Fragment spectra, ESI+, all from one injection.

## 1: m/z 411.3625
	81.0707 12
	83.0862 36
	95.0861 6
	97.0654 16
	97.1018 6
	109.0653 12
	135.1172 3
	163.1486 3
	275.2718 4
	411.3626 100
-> C29H47O+; most likely C29H46O as [M+H]+. No structure assigned. Class: Steroids and steroid derivatives. This scan alone may not settle the call. Confidence 0.75. Retention 12.5 min.
Ranked candidates for C29H46O [M+H]+: 0.36 Stigmasta-4,6-dien-3-one, CCC(CCC(C)C1CCC2C3C=CC4=CC(=O)CCC4(C)C3CCC12C)C(C)C; 0.06 Stigmasta-3,5-dien-7-one, CCC(CCC(C)C1CCC2C3C(=O)C=C4C=CCCC4(C)C3CCC12C)C(C)C; 0.03 CCC(CCC(C)C1CCC2C3CC(=O)C4=CC=CCC4(C)C3CCC12C)C(C)C; 0.55 none of these
Peak assignments: 81.0707 = C6H9+; 83.0862 = C6H11+; 95.0861 = C7H11+; 97.0654 = C6H9O+; 97.1018 = C7H13+; 109.0653 = C7H9O+; 135.1172 = C10H15+; 163.1486 = C12H19+; 411.3626 = C29H47O+ precursor

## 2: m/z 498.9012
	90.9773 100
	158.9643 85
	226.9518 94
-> Reads as salt cluster ion (C7H3O10F6Na6+). Confidence 0.96. Retention 12.4 min.

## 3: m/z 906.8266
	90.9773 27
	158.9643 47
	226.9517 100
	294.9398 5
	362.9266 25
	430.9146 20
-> Reads as salt cluster ion (C13H13O26Na14+). This scan alone may not settle the call. Confidence 0.88. Retention 12.6 min.

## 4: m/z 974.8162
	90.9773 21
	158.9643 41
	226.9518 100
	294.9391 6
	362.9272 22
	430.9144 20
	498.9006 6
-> Reads as salt cluster ion (C14H10O24F6Na13+). Confidence 0.88. Retention 12.3 min.

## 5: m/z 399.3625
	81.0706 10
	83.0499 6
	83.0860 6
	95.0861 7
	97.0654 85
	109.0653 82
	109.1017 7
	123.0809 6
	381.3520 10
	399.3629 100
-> Tentatively campest-4-en-3-one, CC(C)C(C)CCC(C)C1CCC2C3CCC4=CC(=O)CCC4(C)C3CCC12C (C28H46O, [M+H]+). Class: Steroids and steroid derivatives. Confidence 0.68. Retention 12.5 min.
Ranked candidates for C28H46O [M+H]+: 0.68 campest-4-en-3-one, CC(C)C(C)CCC(C)C1CCC2C3CCC4=CC(=O)CCC4(C)C3CCC12C; 0.03 CCC(C)CCCC(C)C1CCC2C3CCC4=CC(=O)CCC4(C)C3CCC12C; 0.29 none of these
Peak assignments: 81.0706 = C6H9+; 83.0499 = C5H7O+; 83.0860 = C6H11+; 95.0861 = C7H11+; 97.0654 = C6H9O+; 109.0653 = C7H9O+; 109.1017 = C8H13+; 123.0809 = C8H11O+; 381.3520 = C28H45+; 399.3629 = C28H47O+ precursor

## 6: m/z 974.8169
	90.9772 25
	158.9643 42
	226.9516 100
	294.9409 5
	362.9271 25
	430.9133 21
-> Reads as salt cluster ion (C14H10O24F6Na13+). Confidence 0.88. Retention 12.4 min.

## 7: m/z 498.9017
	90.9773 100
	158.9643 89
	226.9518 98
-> Reads as salt cluster ion (C7H3O10F6Na6+). Confidence 0.96. Retention 12.5 min.

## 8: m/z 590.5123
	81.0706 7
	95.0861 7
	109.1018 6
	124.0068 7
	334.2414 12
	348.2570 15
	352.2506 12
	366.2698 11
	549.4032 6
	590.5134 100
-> Ion formula probably C37H68NO4+. This scan alone may not settle the call. Retention 12.5 min.

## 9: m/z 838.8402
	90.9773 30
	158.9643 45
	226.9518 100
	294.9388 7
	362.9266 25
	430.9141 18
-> Reads as salt cluster ion (C12H8O20F6Na11+). This scan alone may not settle the call. Confidence 0.88. Retention 12.3 min.

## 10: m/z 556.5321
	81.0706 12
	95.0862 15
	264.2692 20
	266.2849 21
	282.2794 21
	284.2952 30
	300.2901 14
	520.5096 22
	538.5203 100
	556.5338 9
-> Probably Cer 34:0;O3, C34H69NO4, as [M+H]+. Confidence 0.89. Retention 12.7 min.
Peak assignments: 81.0706 = C6H9+; 95.0862 = C7H11+; 264.2692 = C18H34N+; 266.2849 = C18H36N+; 282.2794 = C18H36NO+; 284.2952 = C18H38NO+; 300.2901 = C18H38NO2+; 520.5096 = C34H66NO2+; 538.5203 = C34H68NO3+; 556.5338 = C34H70NO4+ precursor

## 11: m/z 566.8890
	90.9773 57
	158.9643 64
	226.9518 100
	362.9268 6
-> Likely inorganic or metal-containing ion. Confidence 0.80. Retention 12.4 min.

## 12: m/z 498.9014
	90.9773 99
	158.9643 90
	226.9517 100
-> Reads as salt cluster ion (C7H3O10F6Na6+). Confidence 0.96. Retention 12.1 min.

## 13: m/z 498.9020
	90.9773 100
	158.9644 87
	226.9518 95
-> Reads as salt cluster ion (C7H3O10F6Na6+). Confidence 0.96. Retention 12.6 min.

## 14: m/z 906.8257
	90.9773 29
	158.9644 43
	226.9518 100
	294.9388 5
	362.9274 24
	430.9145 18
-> Reads as salt cluster ion (C13H13O26Na14+). This scan alone may not settle the call. Confidence 0.88. Retention 12.4 min.

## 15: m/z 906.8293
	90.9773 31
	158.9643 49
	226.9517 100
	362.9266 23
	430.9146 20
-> Reads as salt cluster ion (C13H13O26Na14+). This scan alone may not settle the call. Confidence 0.88. Retention 12.4 min.

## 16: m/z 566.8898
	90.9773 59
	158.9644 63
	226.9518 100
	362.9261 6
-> Likely inorganic or metal-containing ion. Confidence 0.80. Retention 12.2 min.

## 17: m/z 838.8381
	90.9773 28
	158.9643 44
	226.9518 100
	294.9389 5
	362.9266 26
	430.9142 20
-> Reads as salt cluster ion (C12H8O20F6Na11+). This scan alone may not settle the call. Confidence 0.88. Retention 12.3 min.

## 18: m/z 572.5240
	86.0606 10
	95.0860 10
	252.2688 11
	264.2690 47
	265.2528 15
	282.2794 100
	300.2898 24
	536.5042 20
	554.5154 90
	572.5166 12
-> A weak lead: Cer 34:0;O4, C34H69NO5, [M+H]+. Confidence 0.57. Retention 12.2 min.
Peak assignments: 86.0606 = C4H8NO+; 95.0860 = C7H11+; 252.2688 = C17H34N+; 264.2690 = C18H34N+; 265.2528 = C18H33O+; 282.2794 = C18H36NO+; 300.2898 = C18H38NO2+; 536.5042 = C34H66NO3+; 554.5154 = C34H68NO4+

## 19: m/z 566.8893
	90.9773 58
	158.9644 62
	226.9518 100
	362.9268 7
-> Likely inorganic or metal-containing ion. Confidence 0.80. Retention 12.6 min.

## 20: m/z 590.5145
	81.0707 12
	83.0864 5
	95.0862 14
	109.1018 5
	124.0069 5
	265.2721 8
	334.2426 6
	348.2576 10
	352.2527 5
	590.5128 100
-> Ion formula probably C37H68NO4+. This scan alone may not settle the call. Confidence 0.75. Retention 12.4 min.
Peak assignments: 81.0707 = C6H9+; 83.0864 = C6H11+; 95.0862 = C7H11+; 109.1018 = C8H13+; 590.5128 = C37H68NO4+ precursor

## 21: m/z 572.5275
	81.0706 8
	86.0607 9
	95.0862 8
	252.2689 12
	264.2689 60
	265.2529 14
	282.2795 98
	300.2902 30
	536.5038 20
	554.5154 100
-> A weak lead: Cer 34:0;O4, C34H69NO5, [M+H]+. Confidence 0.57. Retention 12.2 min.
Peak assignments: 81.0706 = C6H9+; 86.0607 = C4H8NO+; 95.0862 = C7H11+; 252.2689 = C17H34N+; 264.2689 = C18H34N+; 265.2529 = C18H33O+; 282.2795 = C18H36NO+; 300.2902 = C18H38NO2+; 536.5038 = C34H66NO3+; 554.5154 = C34H68NO4+

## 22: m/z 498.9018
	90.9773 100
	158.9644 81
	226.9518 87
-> Reads as salt cluster ion (C7H3O10F6Na6+). Confidence 0.96. Retention 12.7 min.

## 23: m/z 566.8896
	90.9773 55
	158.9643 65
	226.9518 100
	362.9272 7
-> Likely inorganic or metal-containing ion. Confidence 0.80. Retention 12.5 min.

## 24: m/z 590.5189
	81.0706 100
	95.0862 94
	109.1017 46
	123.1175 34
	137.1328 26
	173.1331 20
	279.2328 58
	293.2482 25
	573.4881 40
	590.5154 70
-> C37H68NO4+; most likely C37H64O4 as [M+NH4]+. No structure assigned. Confidence 0.80. Retention 12.3 min.
Ranked candidates for C37H64O4 [M+NH4]+: 0.06 octadeca-9,12-dienoyloxymethyl octadeca-9,12-dienoate, CCCCCC=CCC=CCCCCCCCC(=O)OCOC(=O)CCCCCCCC=CCC=CCCCCC; 0.04 CCCCCC=CCC=CCCCCCCCC(=O)OC(C=CCC=CCCCCCC)CCCCCCC(=O)O; 0.90 none of these
Peak assignments: 81.0706 = C6H9+; 95.0862 = C7H11+; 109.1017 = C8H13+; 123.1175 = C9H15+; 137.1328 = C10H17+; 173.1331 = C13H17+; 279.2328 = C18H31O2+; 293.2482 = C19H33O2+; 573.4881 = C37H65O4+; 590.5154 = C37H68NO4+ precursor

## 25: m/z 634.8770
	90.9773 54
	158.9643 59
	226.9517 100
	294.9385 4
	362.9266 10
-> Likely inorganic or metal-containing ion. Confidence 0.80. Retention 12.6 min.

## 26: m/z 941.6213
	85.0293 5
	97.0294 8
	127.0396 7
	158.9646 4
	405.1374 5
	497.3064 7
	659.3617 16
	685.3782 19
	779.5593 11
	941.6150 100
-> Ion formula probably C49H90NaO15+. Confidence 0.59. Retention 12.4 min.
Peak assignments: 85.0293 = C4H5O2+; 97.0294 = C5H5O2+; 127.0396 = C6H7O3+; 405.1374 = C15H26NaO11+; 659.3617 = C31H56NaO13+; 685.3782 = C33H58NaO13+; 941.6150 = C49H90NaO15+ precursor

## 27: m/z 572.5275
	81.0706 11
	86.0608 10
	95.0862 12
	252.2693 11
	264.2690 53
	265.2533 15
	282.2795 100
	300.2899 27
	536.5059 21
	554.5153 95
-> A weak lead: Cer 34:0;O4, C34H69NO5, [M+H]+. Confidence 0.57. Retention 12.2 min.
Peak assignments: 81.0706 = C6H9+; 86.0608 = C4H8NO+; 95.0862 = C7H11+; 252.2693 = C17H34N+; 264.2690 = C18H34N+; 265.2533 = C18H33O+; 282.2795 = C18H36NO+; 300.2899 = C18H38NO2+; 536.5059 = C34H66NO3+; 554.5153 = C34H68NO4+

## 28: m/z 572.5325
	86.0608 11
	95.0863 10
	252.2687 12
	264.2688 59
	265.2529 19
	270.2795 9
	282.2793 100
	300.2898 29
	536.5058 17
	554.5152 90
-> Small ions: 95.0863 C7H11+, 86.0608 C4H8NO+. Retention 12.2 min.

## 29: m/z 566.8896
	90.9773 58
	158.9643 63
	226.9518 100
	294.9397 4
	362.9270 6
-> Likely inorganic or metal-containing ion. Confidence 0.80. Retention 12.6 min.

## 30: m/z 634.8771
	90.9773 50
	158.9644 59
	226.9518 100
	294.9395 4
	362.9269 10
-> Likely inorganic or metal-containing ion. Confidence 0.80. Retention 12.3 min.

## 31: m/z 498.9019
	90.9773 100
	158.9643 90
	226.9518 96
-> Reads as salt cluster ion (C7H3O10F6Na6+). Confidence 0.96. Retention 12.3 min.

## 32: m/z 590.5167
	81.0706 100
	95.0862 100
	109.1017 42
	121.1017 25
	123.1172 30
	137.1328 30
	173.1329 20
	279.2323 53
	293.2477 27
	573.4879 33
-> C37H68NO4+; most likely C37H64O4 as [M+NH4]+. No structure assigned. Class: Fatty Acyls. Confidence 0.81. Retention 12.2 min.
Ranked candidates for C37H64O4 [M+NH4]+: 0.06 octadeca-9,12-dienoyloxymethyl octadeca-9,12-dienoate, CCCCCC=CCC=CCCCCCCCC(=O)OCOC(=O)CCCCCCCC=CCC=CCCCCC; 0.04 CCCCCC=CCC=CCCCCCCCC(=O)OC(C=CCC=CCCCCCC)CCCCCCC(=O)O; 0.90 none of these
Peak assignments: 81.0706 = C6H9+; 95.0862 = C7H11+; 109.1017 = C8H13+; 121.1017 = C9H13+; 123.1172 = C9H15+; 137.1328 = C10H17+; 173.1329 = C13H17+; 279.2323 = C18H31O2+; 293.2477 = C19H33O2+; 573.4879 = C37H65O4+

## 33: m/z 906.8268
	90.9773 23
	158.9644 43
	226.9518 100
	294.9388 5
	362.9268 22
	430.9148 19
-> Reads as salt cluster ion (C13H13O26Na14+). This scan alone may not settle the call. Confidence 0.88. Retention 12.3 min.

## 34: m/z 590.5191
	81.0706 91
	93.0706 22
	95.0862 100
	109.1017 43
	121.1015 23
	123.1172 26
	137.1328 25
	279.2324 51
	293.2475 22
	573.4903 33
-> Candidate ion formulas, none certain: C34H72NO4S+ 0.19. Small ions: 137.1328 C10H17+, 123.1172 C9H15+, 121.1015 C9H13+, 109.1017 C8H13+, 95.0862 C7H11+, 93.0706 C7H9+, 81.0706 C6H9+. Retention 12.2 min.

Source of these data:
Source: Mus musculus
MS platform: Q Exactive
Study design: Mice were fed a normal, iron-enriched (0.6% Fe) or iron-depleted diet for about three months. Fecal metabolites were tracked over time to see how dietary iron changes the gut metabolome.
Material: feces
Health: healthy
Method: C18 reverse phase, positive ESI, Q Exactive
Extract: methanol-water (4:1)
Study: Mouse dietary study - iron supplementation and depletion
Keywords: Dietary study, iron, metals
